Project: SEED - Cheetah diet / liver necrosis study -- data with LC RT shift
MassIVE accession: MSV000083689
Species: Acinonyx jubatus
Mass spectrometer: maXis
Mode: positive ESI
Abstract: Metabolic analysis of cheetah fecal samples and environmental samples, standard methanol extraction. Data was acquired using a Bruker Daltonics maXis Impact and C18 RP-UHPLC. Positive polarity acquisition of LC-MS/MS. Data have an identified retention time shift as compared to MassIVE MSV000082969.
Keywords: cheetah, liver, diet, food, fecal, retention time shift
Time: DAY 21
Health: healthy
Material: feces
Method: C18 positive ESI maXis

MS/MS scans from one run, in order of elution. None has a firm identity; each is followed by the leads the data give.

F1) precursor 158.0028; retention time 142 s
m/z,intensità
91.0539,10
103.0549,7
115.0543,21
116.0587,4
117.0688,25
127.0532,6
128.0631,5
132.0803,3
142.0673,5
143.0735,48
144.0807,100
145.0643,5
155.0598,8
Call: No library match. No formula scored well.

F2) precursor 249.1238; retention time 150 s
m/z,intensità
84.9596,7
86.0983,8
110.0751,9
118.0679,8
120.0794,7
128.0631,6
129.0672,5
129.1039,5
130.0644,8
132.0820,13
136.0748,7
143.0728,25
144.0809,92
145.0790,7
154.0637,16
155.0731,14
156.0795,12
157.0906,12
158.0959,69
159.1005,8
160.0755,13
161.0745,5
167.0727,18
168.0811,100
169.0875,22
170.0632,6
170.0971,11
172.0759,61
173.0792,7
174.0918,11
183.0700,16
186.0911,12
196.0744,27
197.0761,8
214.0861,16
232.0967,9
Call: Main product ions: 172.0759 C11H10NO+, 168.0811 C12H10N+, 158.0959 C11H12N+, 144.0809 C10H10N+. Tentative composition C13H17N2O3+. Possibly formed in the source. Confidence 0.82.

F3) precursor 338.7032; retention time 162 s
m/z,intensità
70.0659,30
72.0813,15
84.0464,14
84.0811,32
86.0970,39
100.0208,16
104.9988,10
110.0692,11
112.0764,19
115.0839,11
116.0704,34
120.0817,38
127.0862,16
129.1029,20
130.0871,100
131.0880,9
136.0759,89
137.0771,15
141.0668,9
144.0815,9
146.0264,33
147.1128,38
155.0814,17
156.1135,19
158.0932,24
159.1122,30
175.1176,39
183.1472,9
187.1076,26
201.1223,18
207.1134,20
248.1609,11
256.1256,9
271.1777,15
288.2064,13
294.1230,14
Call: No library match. No formula scored well. By mass alone: 136.0759 C8H10NO+, 116.0704 C5H10NO2+, 84.0811 C5H10N+. Commonly read as 136.0759 (tyrosine immonium), 84.0811 (lysine or pipecolate immonium), though other structures fit.

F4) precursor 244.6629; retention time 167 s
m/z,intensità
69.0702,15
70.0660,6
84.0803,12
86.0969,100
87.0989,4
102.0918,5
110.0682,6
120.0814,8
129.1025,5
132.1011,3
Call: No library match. No formula scored well.

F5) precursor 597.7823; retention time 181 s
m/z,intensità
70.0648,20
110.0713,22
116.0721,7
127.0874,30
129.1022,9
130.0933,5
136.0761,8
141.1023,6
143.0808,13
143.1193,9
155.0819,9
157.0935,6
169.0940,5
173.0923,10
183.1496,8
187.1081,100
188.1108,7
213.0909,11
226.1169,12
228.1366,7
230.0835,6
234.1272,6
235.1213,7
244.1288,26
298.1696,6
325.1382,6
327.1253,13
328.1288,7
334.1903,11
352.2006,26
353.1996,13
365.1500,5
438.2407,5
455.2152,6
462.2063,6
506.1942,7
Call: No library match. No formula scored well. By mass alone: 173.0923 C7H13N2O3+, 110.0713 C5H8N3+, 70.0648 C4H8N+. Commonly read as 110.0713 (histidine immonium), 70.0648 (proline immonium), though other structures fit.
